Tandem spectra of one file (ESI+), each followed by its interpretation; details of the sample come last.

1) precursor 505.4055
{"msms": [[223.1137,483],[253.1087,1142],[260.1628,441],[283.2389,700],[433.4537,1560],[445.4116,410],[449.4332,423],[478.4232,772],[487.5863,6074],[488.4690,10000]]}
Ion formula probably C30H53N2O4+. A better scan would help confirm this. Much of the strong signal is not assigned to this ion. Elutes at 75.4 min.

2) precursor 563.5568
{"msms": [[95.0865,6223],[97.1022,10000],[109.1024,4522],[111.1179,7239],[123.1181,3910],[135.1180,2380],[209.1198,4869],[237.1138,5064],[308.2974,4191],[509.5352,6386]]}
Ion C36H71N2O2+, likely [M+H]+ of C36H70N2O2; structure open. Estimated probability 0.71. Elutes at 75.6 min.
Annotated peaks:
509.5352 = C34H69O2+
308.2974 = C20H38NO+
135.1180 = C10H15+
123.1181 = C9H15+
111.1179 = C8H15+
109.1024 = C8H13+
97.1022 = C7H13+
95.0865 = C7H11+

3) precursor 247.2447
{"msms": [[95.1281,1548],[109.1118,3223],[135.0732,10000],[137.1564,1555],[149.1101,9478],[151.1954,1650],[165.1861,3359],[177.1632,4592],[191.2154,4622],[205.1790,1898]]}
Composition C18H31+; not identified further. A better scan would help confirm this. Much of the strong signal is not assigned to this ion. Elutes at 75.7 min.

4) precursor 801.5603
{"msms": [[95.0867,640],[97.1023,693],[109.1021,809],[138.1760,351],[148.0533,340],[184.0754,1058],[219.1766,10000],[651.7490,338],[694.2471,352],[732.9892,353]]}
[M+NH4]+ of C48H69N3O6; probably Irganox 3114, CC(C)(C)c1cc(Cn2c(=O)n(Cc3cc(C(C)(C)C)c(O)c(C(C)(C)C)c3)c(=O)n(Cc3cc(C(C)(C)C)c(O)c(C(C)(C)C)c3)c2=O)cc(C(C)(C)C)c1O or a near isomer. A better scan would help confirm this. Estimated probability 0.71. Elutes at 75.8 min.
Annotated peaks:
219.1766 = C15H23O+
109.1021 = C8H13+
97.1023 = C7H13+
95.0867 = C7H11+
Structure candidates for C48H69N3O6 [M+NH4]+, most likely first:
Irganox 3114, CC(C)(C)c1cc(Cn2c(=O)n(Cc3cc(C(C)(C)C)c(O)c(C(C)(C)C)c3)c(=O)n(Cc3cc(C(C)(C)C)c(O)c(C(C)(C)C)c3)c2=O)cc(C(C)(C)C)c1O, p=0.33
not listed, p=0.67

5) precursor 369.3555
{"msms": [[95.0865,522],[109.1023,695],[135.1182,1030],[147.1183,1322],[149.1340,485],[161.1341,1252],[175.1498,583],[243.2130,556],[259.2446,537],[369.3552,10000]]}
Tentatively Cholesterol, CC(C)CCCC(C)C1CCC2C3CC=C4CC(O)CCC4(C)C3CCC12C (C27H46O, [M+H-H2O]+). Class: Steroids and steroid derivatives. Estimated probability 0.50. Elutes at 76.2 min.
Annotated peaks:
369.3552 = precursor
259.2446 = C19H31+
243.2130 = C18H27+
175.1498 = C13H19+
161.1341 = C12H17+
149.1340 = C11H17+
147.1183 = C11H15+
135.1182 = C10H15+
109.1023 = C8H13+
95.0865 = C7H11+
Structure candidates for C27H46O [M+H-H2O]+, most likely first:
Cholesterol, CC(C)CCCC(C)C1CCC2C3CC=C4CC(O)CCC4(C)C3CCC12C, p=0.50
not listed, p=0.50

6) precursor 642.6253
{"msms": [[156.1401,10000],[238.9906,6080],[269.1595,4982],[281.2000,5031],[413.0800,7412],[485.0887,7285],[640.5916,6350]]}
Ion formula probably C43H80NO2+. Elutes at 76.3 min.

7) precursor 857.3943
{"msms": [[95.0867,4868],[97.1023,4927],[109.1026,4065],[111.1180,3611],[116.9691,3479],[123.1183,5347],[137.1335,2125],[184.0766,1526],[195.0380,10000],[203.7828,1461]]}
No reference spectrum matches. No confident formula. Small ions: 137.1335 C10H17+, 123.1183 C9H15+, 111.1180 C8H15+, 109.1026 C8H13+, 97.1023 C7H13+, 95.0867 C7H11+. Elutes at 76.4 min.

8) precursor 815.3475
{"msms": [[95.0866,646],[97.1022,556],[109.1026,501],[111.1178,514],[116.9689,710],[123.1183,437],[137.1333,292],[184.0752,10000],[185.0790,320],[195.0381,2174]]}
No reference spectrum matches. No confident formula. Small ions: 111.1178 C8H15+, 109.1026 C8H13+, 97.1022 C7H13+, 95.0866 C7H11+. Elutes at 76.4 min.

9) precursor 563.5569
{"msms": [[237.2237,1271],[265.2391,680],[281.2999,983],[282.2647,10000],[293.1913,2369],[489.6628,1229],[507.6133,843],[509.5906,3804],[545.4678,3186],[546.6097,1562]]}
Ion formula probably C36H71N2O2+. A better scan would help confirm this. Elutes at 76.7 min.

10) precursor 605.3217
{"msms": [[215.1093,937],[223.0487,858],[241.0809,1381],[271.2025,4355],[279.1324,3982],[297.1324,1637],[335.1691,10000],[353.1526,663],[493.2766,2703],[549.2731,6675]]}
Likely Bis (2,4-di-tert-butylphenyl) pentaerythritol diphosphite, CC(C)(C)c1ccc(OP2OCC3(CO2)COP(Oc2ccc(C(C)(C)C)cc2C(C)(C)C)OC3)c(C(C)(C)C)c1 (C33H50O6P2, [M+H]+). Class: Benzene and substituted derivatives. A better scan would help confirm this. Estimated probability 0.73. Elutes at 77.4 min.
Annotated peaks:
335.1691 = C22H23O3+
297.1324 = C22H17O+
215.1093 = C14H15O2+
Structure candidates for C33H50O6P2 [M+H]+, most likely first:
Bis (2,4-di-tert-butylphenyl) pentaerythritol diphosphite, CC(C)(C)c1ccc(OP2OCC3(CO2)COP(Oc2ccc(C(C)(C)C)cc2C(C)(C)C)OC3)c(C(C)(C)C)c1, p=0.73
not listed, p=0.27

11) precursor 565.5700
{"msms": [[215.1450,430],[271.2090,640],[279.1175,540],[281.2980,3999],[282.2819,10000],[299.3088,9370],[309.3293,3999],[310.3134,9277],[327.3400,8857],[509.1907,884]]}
[M+H]+ of C36H72N2O2; probably N-[2-(hexadecanoylamino)ethyl]octadecanamide, CCCCCCCCCCCCCCCCCC(=O)NCCNC(=O)CCCCCCCCCCCCCCC or a near isomer. Estimated probability 0.72. Elutes at 77.9 min.
Annotated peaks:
327.3400 = C20H43N2O+
310.3134 = C20H40NO+
309.3293 = C20H41N2+
299.3088 = C18H39N2O+
282.2819 = C18H36NO+
281.2980 = C18H37N2+
Structure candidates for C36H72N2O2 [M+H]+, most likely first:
N-[2-(hexadecanoylamino)ethyl]octadecanamide, CCCCCCCCCCCCCCCCCC(=O)NCCNC(=O)CCCCCCCCCCCCCCC, p=0.72
not listed, p=0.28

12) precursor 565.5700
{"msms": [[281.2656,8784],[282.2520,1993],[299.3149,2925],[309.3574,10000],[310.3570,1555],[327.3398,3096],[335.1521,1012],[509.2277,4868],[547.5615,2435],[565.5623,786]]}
Composition C36H73N2O2+; not identified further. A better scan would help confirm this. Much of the strong signal is not assigned to this ion. Elutes at 78.0 min.

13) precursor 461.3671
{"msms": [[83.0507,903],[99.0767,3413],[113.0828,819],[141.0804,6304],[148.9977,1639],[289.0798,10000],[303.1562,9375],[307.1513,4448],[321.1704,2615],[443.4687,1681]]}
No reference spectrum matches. No confident formula. Small ions: 113.0828 C4H9N4+, 83.0507 C5H7O+. Elutes at 78.0 min.

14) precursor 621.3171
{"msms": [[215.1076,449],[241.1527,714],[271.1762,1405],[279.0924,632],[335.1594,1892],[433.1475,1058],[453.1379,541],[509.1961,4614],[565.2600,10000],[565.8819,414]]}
Composition C33H51O7P2+; not identified further. A better scan would help confirm this. Elutes at 78.4 min.

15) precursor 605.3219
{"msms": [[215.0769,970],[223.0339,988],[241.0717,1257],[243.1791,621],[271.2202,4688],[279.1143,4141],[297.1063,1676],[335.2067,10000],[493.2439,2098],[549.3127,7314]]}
Likely Bis (2,4-di-tert-butylphenyl) pentaerythritol diphosphite, CC(C)(C)c1ccc(OP2OCC3(CO2)COP(Oc2ccc(C(C)(C)C)cc2C(C)(C)C)OC3)c(C(C)(C)C)c1 (C33H50O6P2, [M+H]+). Class: Benzene and substituted derivatives. A better scan would help confirm this. Estimated probability 0.73. Elutes at 78.5 min.
Annotated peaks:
279.1143 = C8H25O6P2+
Structure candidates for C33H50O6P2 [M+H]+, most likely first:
Bis (2,4-di-tert-butylphenyl) pentaerythritol diphosphite, CC(C)(C)c1ccc(OP2OCC3(CO2)COP(Oc2ccc(C(C)(C)C)cc2C(C)(C)C)OC3)c(C(C)(C)C)c1, p=0.73
not listed, p=0.27

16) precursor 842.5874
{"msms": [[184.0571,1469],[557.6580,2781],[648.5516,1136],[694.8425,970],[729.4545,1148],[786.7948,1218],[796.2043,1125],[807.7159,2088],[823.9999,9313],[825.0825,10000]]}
Ion formula probably C50H76N5O6+. This ion alone may not settle the call. Elutes at 78.9 min.

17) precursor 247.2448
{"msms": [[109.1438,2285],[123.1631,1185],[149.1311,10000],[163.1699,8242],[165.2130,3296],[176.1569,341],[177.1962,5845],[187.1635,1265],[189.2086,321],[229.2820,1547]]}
Composition C18H31+; not identified further. A better scan would help confirm this. Much of the strong signal is not assigned to this ion. Elutes at 79.0 min.

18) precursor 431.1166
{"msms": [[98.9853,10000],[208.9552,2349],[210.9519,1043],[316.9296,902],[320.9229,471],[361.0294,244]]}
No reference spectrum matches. Candidate ion formulas, none certain: C16H24NaO12+ 0.19. Elutes at 79.0 min.

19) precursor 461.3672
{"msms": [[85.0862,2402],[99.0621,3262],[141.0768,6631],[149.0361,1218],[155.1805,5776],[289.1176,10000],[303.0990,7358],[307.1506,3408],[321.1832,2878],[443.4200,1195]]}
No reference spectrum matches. No confident formula. Small ions: 155.1805 C11H23+. Elutes at 79.1 min.

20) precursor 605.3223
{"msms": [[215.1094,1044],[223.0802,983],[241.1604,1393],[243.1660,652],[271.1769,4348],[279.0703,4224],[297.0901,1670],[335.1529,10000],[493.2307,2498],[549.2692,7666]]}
Composition C33H51O6P2+; not identified further. A better scan would help confirm this. Elutes at 79.5 min.

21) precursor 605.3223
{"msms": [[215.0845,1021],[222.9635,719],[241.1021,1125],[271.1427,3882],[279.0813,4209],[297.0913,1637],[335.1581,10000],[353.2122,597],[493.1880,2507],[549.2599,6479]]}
Likely Bis (2,4-di-tert-butylphenyl) pentaerythritol diphosphite, CC(C)(C)c1ccc(OP2OCC3(CO2)COP(Oc2ccc(C(C)(C)C)cc2C(C)(C)C)OC3)c(C(C)(C)C)c1 (C33H50O6P2, [M+H]+). Class: Benzene and substituted derivatives. A better scan would help confirm this. Estimated probability 0.73. Elutes at 79.5 min.
Annotated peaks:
549.2599 = C29H43O6P2+
241.1021 = C12H18O3P+
215.0845 = C10H16O3P+
Structure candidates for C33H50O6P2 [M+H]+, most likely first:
Bis (2,4-di-tert-butylphenyl) pentaerythritol diphosphite, CC(C)(C)c1ccc(OP2OCC3(CO2)COP(Oc2ccc(C(C)(C)C)cc2C(C)(C)C)OC3)c(C(C)(C)C)c1, p=0.73
not listed, p=0.27

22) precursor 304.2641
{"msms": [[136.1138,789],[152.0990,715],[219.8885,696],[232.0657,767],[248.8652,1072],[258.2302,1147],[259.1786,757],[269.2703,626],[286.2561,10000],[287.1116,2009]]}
Ion formula probably C18H35NNaO+. This ion alone may not settle the call. Elutes at 79.8 min.

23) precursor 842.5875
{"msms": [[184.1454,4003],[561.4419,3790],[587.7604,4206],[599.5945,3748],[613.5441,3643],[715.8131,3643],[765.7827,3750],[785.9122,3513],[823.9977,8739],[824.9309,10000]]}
Ion formula probably C50H76N5O6+. This ion alone may not settle the call. Elutes at 80.0 min.

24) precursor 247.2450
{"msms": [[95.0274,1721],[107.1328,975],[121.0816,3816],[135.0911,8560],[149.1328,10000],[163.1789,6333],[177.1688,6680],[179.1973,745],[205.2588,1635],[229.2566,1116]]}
Composition C18H31+; not identified further. A better scan would help confirm this. Much of the strong signal is not assigned to this ion. Elutes at 80.0 min.

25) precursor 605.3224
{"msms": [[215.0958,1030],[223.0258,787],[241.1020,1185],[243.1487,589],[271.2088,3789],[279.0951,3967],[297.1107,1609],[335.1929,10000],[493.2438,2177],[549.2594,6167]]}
Likely Bis (2,4-di-tert-butylphenyl) pentaerythritol diphosphite, CC(C)(C)c1ccc(OP2OCC3(CO2)COP(Oc2ccc(C(C)(C)C)cc2C(C)(C)C)OC3)c(C(C)(C)C)c1 (C33H50O6P2, [M+H]+). Class: Benzene and substituted derivatives. A better scan would help confirm this. Estimated probability 0.71. Elutes at 80.6 min.
Annotated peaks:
549.2594 = C29H43O6P2+
335.1929 = C16H33O3P2+
271.2088 = C19H27O+
241.1020 = C12H18O3P+
Structure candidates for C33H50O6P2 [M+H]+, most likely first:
Bis (2,4-di-tert-butylphenyl) pentaerythritol diphosphite, CC(C)(C)c1ccc(OP2OCC3(CO2)COP(Oc2ccc(C(C)(C)C)cc2C(C)(C)C)OC3)c(C(C)(C)C)c1, p=0.71
not listed, p=0.29

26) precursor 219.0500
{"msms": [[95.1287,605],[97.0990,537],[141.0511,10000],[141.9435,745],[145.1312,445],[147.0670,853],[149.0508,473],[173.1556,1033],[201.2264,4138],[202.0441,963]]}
Composition C12H11O2S+; not identified further. A better scan would help confirm this. Much of the strong signal is not assigned to this ion. Elutes at 80.9 min.

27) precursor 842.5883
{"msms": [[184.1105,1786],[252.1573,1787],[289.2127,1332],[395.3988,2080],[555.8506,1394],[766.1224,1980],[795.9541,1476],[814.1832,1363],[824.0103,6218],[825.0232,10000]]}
Ion formula probably C50H76N5O6+. This ion alone may not settle the call. Elutes at 81.0 min.

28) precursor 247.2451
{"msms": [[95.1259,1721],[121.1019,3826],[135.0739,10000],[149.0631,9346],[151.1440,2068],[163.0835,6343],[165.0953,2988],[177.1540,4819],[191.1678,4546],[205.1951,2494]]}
Composition C18H31+; not identified further. A better scan would help confirm this. Much of the strong signal is not assigned to this ion. Elutes at 81.1 min.

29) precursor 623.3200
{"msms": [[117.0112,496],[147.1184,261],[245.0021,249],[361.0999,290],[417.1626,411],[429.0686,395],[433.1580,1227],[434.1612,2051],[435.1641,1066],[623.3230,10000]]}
Ion formula probably C33H51O7P2+. What was isolated is the M+2 isotope of that ion. Elutes at 81.1 min.

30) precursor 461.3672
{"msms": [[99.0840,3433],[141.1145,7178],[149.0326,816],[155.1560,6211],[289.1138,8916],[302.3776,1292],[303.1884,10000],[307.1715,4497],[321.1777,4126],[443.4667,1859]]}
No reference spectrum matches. No confident formula. Small ions: 155.1560 C9H19N2+, 141.1145 C6H13N4+. Elutes at 81.3 min.

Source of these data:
Sample origin: Mus musculus
MS platform: LTQ Orbitrap Velos
Preparation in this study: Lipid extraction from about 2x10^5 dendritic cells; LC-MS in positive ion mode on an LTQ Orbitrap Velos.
Material: dendritic cells
Method: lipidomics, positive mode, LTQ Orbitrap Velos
Time: 4 h
Treatment: mock inoculum
Project: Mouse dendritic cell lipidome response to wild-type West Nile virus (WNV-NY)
